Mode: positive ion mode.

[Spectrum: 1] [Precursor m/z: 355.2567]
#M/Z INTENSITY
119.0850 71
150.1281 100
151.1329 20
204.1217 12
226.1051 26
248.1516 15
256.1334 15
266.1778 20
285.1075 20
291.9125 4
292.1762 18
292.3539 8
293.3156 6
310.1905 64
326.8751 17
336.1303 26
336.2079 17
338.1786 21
By mass alone: 150.1281 C10H16N+. Formula candidates: C19H35N2O4+ 0.11. RT = 121 s

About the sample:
Sample origin: Homo sapiens
Mass spectrometer: maXis
Preparation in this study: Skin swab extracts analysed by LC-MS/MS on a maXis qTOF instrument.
Material: skin swab extract
Dataset: skin swabs
